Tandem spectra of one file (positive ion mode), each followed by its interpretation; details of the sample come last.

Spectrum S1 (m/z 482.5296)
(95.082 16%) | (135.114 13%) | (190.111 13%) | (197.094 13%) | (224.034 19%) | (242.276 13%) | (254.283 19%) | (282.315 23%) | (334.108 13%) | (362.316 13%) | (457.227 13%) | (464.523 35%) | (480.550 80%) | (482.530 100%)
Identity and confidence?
Ion formula probably C32H68NO+. A better scan would help confirm this. Some main peaks are unassigned, so the spectrum may be mixed. It comes off at 792 s.

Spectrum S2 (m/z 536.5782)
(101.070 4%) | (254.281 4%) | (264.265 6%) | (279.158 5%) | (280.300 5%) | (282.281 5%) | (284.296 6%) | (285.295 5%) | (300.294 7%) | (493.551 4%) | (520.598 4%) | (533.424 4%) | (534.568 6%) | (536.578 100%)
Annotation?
Ion formula probably C36H74NO+. A better scan would help confirm this. It comes off at 621 s.

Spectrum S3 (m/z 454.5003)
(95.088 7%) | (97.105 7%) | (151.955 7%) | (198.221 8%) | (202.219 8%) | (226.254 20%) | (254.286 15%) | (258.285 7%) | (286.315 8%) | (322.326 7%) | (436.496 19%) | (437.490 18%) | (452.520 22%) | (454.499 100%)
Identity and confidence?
Ion formula probably C30H64NO+. A better scan would help confirm this. It comes off at 730 s.

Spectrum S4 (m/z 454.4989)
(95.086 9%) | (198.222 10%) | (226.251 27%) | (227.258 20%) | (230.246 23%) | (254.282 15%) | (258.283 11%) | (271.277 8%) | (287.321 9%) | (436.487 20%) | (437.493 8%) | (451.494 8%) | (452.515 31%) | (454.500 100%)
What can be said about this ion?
Ion formula probably C30H64NO+. It comes off at 747 s.

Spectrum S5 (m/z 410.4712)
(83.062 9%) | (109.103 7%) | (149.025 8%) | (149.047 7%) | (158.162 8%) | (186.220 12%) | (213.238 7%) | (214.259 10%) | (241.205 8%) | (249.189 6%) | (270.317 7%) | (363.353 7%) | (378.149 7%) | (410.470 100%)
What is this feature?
Ion formula probably C28H60N+. It comes off at 680 s.

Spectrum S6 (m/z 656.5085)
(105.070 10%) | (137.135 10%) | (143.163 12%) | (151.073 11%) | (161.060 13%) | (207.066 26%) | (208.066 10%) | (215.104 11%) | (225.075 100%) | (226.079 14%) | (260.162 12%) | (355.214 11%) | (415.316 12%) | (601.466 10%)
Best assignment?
C37H70NO8+; most likely C37H66O8 as [M+NH4]+. No structure assigned. A better scan would help confirm this. Confidence 0.77. It comes off at 702 s.
Peaks:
  105.070: C8H9+
  161.060: C10H9O2+
  207.066: C11H11O4+
  225.075: C11H13O5+
  601.466: C34H65O8+ loss of C3H5N

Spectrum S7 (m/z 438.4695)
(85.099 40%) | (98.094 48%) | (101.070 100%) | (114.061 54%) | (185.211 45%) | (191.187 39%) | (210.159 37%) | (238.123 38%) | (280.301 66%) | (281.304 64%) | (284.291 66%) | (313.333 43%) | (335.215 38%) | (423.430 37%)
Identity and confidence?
Ion formula probably C29H60NO+. A better scan would help confirm this. It comes off at 786 s.

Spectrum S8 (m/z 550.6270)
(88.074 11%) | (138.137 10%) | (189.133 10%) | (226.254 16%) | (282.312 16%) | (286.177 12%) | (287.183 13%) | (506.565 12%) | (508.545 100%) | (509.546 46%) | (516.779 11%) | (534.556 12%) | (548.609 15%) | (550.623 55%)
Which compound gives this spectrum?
Ion formula probably C38H80N+. A better scan would help confirm this. Some main peaks are unassigned, so the spectrum may be mixed. It comes off at 755 s.

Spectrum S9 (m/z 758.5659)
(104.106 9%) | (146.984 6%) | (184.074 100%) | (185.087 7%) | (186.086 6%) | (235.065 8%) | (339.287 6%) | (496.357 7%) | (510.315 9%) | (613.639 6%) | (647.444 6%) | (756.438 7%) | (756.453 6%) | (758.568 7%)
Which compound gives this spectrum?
C42H81NO8P+; most likely C42H80NO8P as [M+H]+. No structure assigned. Class: Glycerophospholipids. Confidence 0.90. It comes off at 772 s.
Peaks:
  104.106: C5H14NO+
  146.984: C4H4O4P+
  184.074: C5H15NO4P+
  339.287: C21H39O3+
  496.357: C28H51NO4P+
  510.315: C24H49NO8P+
  758.568: C42H81NO8P+ (precursor)

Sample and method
Source: Pseudomonas aeruginosa
MS platform: maXis
This injection: treatment: no bicarbonate (control); strain: PACF09
Data set: Bicarbonate and Pseudomonas 3D
